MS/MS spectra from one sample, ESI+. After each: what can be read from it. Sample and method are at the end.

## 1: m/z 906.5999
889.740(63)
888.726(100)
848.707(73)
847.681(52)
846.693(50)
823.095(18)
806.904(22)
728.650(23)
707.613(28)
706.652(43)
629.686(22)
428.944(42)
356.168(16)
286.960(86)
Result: Ion formula probably C47H89NO13P+. RT 3096 s.

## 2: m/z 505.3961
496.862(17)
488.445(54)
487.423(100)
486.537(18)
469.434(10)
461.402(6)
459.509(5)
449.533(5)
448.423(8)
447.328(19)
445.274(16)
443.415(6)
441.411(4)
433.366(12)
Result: Ion formula probably C30H53N2O4+. This scan alone may not settle the call. Some main peaks are unassigned, so the spectrum may be mixed. RT 3087 s.

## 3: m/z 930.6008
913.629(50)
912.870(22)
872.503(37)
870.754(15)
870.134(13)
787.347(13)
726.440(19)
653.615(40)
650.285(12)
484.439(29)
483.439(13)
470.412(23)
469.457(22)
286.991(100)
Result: Ion formula probably C49H89NO13P+. RT 3043 s.
Fragment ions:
- 286.991: C9H5NO10+•
- 483.439: C30H59O4+

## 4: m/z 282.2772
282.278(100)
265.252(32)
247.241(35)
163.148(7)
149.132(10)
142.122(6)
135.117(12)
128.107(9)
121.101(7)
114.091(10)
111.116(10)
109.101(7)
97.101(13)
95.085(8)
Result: A weak lead: FA 18:1 amide, C18H35NO, [M+H]+. RT 3094 s.
Fragment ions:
- 95.085: C7H11+
- 97.101: C7H13+
- 109.101: C8H13+
- 111.116: C8H15+
- 114.091: C6H12NO+
- 121.101: C9H13+
- 128.107: C7H14NO+
- 135.117: C10H15+
- 142.122: C8H16NO+
- 149.132: C11H17+
- 247.241: C18H31+ (loss of H2O + NH3)
- 265.252: C18H33O+ (loss of NH3)
- 282.278: C18H36NO+ precursor

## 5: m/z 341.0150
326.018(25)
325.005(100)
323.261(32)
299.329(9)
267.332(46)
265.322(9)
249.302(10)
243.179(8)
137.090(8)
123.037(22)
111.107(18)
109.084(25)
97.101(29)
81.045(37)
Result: Fragments with one fitting formula: 97.101 C7H13+, 81.045 C4H5N2+. RT 3053 s.

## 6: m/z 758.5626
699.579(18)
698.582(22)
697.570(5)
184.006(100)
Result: Ion formula probably C42H81NO8P+. This scan alone may not settle the call. RT 3134 s.

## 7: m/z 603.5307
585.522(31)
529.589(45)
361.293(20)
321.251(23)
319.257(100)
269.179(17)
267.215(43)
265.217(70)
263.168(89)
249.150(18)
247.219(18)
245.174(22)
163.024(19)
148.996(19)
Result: Ion formula probably C39H71O4+. RT 3028 s.

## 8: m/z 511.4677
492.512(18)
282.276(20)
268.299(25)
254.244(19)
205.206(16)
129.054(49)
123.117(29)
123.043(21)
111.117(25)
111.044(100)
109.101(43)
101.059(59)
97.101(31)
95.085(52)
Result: Ion formula probably C32H63O4+. This scan alone may not settle the call. RT 3089 s.
Fragment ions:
- 95.085: C7H11+
- 97.101: C7H13+
- 101.059: C5H9O2+
- 109.101: C8H13+
- 111.044: C6H7O2+
- 111.117: C8H15+
- 123.043: C7H7O2+
- 123.117: C9H15+
- 129.054: C6H9O3+

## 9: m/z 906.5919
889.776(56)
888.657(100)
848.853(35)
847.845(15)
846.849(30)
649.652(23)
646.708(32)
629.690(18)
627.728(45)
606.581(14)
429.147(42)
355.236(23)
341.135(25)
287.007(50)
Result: Ion formula probably C47H87NO13P+. The selected precursor is its M+2 isotope peak. RT 3014 s.

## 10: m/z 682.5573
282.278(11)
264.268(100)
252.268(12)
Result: Likely the lipid HexCer 34:1;O2 (C40H77NO8, [M+H-H2O]+). RT 3143 s.
Fragment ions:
- 252.268: C17H34N+
- 264.268: C18H34N+
- 282.278: C18H36NO+

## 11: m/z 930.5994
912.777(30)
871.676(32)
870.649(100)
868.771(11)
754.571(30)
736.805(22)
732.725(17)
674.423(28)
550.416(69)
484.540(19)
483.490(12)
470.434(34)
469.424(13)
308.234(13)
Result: Ion formula probably C49H89NO13P+. This scan alone may not settle the call. RT 3130 s.

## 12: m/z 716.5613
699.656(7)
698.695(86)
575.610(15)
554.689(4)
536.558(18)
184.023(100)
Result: Ion formula probably C40H78NO9+. This scan alone may not settle the call. RT 3077 s.

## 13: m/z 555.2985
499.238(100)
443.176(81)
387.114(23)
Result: C36H44O3P+; most likely C36H43O3P as [M+H]+. No structure assigned. RT 3009 s.
Fragment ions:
- 387.114: C24H20O3P+
- 443.176: C28H28O3P+
- 499.238: C32H36O3P+ (loss of C4H8)

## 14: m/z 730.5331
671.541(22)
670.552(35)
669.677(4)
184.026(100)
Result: Ion formula probably C40H77NO8P+. Some main peaks are unassigned, so the spectrum may be mixed. RT 3063 s.

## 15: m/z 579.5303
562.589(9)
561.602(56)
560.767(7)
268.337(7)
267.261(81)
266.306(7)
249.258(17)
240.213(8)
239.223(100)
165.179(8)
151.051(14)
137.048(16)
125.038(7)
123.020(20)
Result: Composition C37H71O4+; not identified further. This scan alone may not settle the call. RT 3155 s.

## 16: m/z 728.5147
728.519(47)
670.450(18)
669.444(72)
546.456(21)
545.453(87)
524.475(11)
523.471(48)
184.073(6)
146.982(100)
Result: C38H76NNaO8P+; most likely C38H76NO8P as [M+Na]+. No structure assigned. RT 3065 s.
Fragment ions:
- 146.982: C2H5NaO4P+
- 523.471: C33H63O4+
- 669.444: C35H67NaO8P+ (loss of C3H9N)
- 728.519: C38H76NNaO8P+ precursor

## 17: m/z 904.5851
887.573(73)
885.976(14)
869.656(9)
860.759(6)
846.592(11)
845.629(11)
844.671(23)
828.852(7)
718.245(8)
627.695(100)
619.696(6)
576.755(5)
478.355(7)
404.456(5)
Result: Ion formula probably C47H87NO13P+. This scan alone may not settle the call. Some main peaks are unassigned, so the spectrum may be mixed. RT 3013 s.

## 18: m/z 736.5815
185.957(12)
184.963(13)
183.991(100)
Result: Ion formula probably C40H83NO8P+. RT 3147 s.
Ranked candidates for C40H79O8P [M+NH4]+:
- 11% CCCCCCCCCCCCCCCCCC(=O)OCC(COP(=O)(O)OC)OC(=O)CCCCCCCCCCCCCCCCC
- 89% other
Fragment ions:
- 183.991: C7H5O4P+•

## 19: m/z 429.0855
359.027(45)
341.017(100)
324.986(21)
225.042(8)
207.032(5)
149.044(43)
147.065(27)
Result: Reads as siloxane background ion. RT 3039 s.

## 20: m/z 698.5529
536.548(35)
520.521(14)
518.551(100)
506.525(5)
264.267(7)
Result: Composition C40H76NO8+; not identified further. This scan alone may not settle the call. RT 3075 s.

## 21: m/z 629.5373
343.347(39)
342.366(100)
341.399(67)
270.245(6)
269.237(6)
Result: Ion formula probably C41H71O4+. The selected precursor is its M+2 isotope peak. RT 3015 s.

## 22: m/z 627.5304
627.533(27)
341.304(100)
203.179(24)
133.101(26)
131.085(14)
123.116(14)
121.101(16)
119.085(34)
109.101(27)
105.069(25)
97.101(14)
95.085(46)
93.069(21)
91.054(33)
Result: Ion formula probably C41H71O4+. RT 3071 s.
Fragment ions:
- 91.054: C7H7+
- 93.069: C7H9+
- 95.085: C7H11+
- 97.101: C7H13+
- 105.069: C8H9+
- 109.101: C8H13+
- 119.085: C9H11+
- 121.101: C9H13+
- 123.116: C9H15+
- 131.085: C10H11+
- 133.101: C10H13+
- 203.179: C15H23+
- 341.304: C21H41O3+
- 627.533: C41H71O4+ precursor

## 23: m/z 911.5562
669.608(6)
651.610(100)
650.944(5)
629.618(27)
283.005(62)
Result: Ion formula probably C47H85NaO13P+. This scan alone may not settle the call. RT 3100 s.

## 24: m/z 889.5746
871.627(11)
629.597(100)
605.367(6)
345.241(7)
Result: C47H86O13P+; most likely C47H85O13P as [M+H]+. No structure assigned. This scan alone may not settle the call. RT 3102 s.
Fragment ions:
- 345.241: C22H33O3+
- 629.597: C39H82O3P+

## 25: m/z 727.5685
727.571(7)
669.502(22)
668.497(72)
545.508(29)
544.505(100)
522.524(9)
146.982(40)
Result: C39H81N2NaO6P+; most likely C39H81N2O6P as [M+Na]+. No structure assigned. RT 3139 s.
Fragment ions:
- 146.982: C2H5NaO4P+
- 522.524: C34H68NO2+
- 544.505: C34H67NNaO2+
- 668.497: C36H72NNaO6P+ (loss of C3H9N)
- 727.571: C39H81N2NaO6P+ precursor

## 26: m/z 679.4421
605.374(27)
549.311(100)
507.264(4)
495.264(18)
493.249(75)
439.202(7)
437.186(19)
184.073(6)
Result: Candidate ion formulas, none certain: C44H59N2O4+ 0.26. RT 3022 s.

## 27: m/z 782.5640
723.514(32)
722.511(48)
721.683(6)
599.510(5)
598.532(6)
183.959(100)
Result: Ion formula probably C44H81NO8P+. This scan alone may not settle the call. Some main peaks are unassigned, so the spectrum may be mixed. RT 3142 s.

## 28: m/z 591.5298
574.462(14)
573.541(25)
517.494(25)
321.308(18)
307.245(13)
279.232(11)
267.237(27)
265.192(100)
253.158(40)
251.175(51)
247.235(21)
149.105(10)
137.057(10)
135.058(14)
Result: Composition C38H71O4+; not identified further. This scan alone may not settle the call. RT 3083 s.

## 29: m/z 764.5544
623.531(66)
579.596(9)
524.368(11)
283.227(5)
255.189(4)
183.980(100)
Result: A weak lead: PC O-36:6, C44H78NO7P, [M+H]+. This scan alone may not settle the call. RT 3136 s.
Fragment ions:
- 283.227: C17H31O3+
- 524.368: C26H55NO7P+

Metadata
Species: Homo sapiens
Mass spectrometer: LTQ Orbitrap Velos
Preparation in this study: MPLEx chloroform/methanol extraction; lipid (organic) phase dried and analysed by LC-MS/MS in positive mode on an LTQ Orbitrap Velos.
Material: Calu-3 2B4 cells
Method: lipidomics, positive mode
Time: 3 hours
Treatment: MERS-CoV expressing RFP infection
Project: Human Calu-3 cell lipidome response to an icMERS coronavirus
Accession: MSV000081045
